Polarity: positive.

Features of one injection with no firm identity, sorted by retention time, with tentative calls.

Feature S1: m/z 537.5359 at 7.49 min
254.2497  3
275.0772  1
280.1162  1
281.2413  1
281.2953  29 <C18H37N2+>
281.3422  2
282.2790  100 <C18H36NO+>
283.0368  3
283.2824  15
284.2847  3
285.1421  1
297.1249  1
299.3065  79 <C18H39N2O+>
299.7015  1
300.3059  17
301.3033  1
301.3264  2
307.1902  1
309.3283  2
310.2863  2
324.0442  1
335.1095  2
338.1198  1
434.9215  1
519.5235  4 <C34H67N2O+ loss of H2O>
522.6142  1
534.2110  1
537.5381  47 <precursor>
Result: Tentatively N-[2-(hexadecanoylamino)ethyl]hexadecanamide, CCCCCCCCCCCCCCCC(=O)NCCNC(=O)CCCCCCCCCCCCCCC or a related isomer (C34H68N2O2, [M+H]+). Likely class: Fatty Acyls. Estimated probability 0.67.
Structure candidates for C34H68N2O2 [M+H]+, most likely first: N-[2-(hexadecanoylamino)ethyl]hexadecanamide, CCCCCCCCCCCCCCCC(=O)NCCNC(=O)CCCCCCCCCCCCCCC: 0.67; not listed: 0.33

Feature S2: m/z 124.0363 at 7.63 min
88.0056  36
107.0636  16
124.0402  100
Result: Ion formula probably C4H7NNaO2+. This scan alone may not settle the call.

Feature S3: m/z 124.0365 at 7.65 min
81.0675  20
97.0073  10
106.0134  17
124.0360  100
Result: Ion formula probably C4H7NNaO2+. This scan alone may not settle the call.

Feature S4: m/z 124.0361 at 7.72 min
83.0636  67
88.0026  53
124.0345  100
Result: Ion formula probably C4H7NNaO2+. This scan alone may not settle the call.

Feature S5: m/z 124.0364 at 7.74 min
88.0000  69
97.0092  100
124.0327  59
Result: Ion formula probably C4H7NNaO2+. This scan alone may not settle the call.

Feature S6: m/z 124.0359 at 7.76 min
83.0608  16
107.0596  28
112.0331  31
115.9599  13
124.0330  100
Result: Ion formula probably C4H7NNaO2+. This scan alone may not settle the call.

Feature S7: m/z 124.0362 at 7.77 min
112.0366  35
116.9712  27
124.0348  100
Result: Ion formula probably C4H7NNaO2+. This scan alone may not settle the call. Estimated probability 0.59.

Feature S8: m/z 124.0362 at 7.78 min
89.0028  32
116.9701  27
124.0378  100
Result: Ion formula probably C4H7NNaO2+. This scan alone may not settle the call.
